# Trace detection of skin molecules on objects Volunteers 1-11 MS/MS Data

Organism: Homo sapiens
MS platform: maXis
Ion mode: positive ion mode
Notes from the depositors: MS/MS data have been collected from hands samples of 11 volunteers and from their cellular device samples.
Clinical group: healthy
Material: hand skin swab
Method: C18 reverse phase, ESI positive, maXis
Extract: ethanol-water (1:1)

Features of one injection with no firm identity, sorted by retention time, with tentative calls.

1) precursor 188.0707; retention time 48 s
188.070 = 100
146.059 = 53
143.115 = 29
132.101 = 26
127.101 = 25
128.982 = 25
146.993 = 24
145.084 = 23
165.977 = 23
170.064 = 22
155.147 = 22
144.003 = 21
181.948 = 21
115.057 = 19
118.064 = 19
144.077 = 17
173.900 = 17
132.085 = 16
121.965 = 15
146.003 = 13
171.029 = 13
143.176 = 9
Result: Ion formula probably C11H10NO2+. This scan alone may not settle the call. Much of the strong signal is not assigned to this ion.

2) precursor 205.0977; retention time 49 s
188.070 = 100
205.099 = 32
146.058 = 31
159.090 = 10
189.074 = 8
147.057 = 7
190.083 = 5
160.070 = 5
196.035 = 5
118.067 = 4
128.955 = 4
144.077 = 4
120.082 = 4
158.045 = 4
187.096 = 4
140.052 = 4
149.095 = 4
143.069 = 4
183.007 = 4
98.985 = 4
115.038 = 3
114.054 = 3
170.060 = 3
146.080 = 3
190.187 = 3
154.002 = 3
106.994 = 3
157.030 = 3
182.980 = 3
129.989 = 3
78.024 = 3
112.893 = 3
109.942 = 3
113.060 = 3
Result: [M+H]+ of C11H12N2O2, probably Tryptophan, NC(Cc1c[nH]c2ccccc12)C(=O)O. Likely class: Indoles and derivatives. (p = 0.89).
Possible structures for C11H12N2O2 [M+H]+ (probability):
- Tryptophan, NC(Cc1c[nH]c2ccccc12)C(=O)O (0.89)
- none of these (0.11)
Assigned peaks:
- 188.070 C11H10NO2+ loss of NH3
- 205.099 C11H13N2O2+ precursor

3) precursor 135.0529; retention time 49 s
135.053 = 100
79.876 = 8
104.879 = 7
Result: Ion formula probably C5H8N2NaO+. This ion alone may not settle the call.

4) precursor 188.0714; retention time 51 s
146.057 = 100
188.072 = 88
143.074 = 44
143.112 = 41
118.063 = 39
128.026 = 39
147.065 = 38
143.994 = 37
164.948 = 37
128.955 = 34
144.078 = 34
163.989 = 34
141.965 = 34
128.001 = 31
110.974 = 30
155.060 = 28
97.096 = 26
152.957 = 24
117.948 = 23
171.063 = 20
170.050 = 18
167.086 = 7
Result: Ion formula probably C11H10NO2+. Much of the strong signal is not assigned to this ion.

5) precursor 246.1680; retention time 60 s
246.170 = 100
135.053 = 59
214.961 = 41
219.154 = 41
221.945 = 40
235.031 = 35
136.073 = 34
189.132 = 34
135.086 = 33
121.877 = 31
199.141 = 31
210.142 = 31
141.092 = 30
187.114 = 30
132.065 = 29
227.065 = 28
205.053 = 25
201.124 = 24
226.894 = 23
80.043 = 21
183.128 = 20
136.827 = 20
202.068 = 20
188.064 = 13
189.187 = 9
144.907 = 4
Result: Neutral losses: HCN to 219.154. Low-mass fragments fit 132.065 C5H10NO3+.

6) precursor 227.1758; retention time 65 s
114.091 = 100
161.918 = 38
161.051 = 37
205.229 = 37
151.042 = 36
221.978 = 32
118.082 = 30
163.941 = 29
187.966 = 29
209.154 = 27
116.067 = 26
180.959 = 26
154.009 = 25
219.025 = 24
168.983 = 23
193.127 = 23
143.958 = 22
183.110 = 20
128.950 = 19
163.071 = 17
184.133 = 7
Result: Ion formula probably C12H23N2O2+. This scan alone may not settle the call. Much of the strong signal is not assigned to this ion.

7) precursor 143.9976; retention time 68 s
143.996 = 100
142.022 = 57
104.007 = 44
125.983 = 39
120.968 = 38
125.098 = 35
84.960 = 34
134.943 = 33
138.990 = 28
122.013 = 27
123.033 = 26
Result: Reads as inorganic or metal-containing ion. This scan alone may not settle the call. (p = 0.62)

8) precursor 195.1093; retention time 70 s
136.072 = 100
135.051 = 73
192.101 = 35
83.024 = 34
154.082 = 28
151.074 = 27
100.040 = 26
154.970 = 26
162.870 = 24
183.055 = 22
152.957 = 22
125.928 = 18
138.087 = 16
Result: Low-mass fragments fit 100.040 C4H6NO2+.
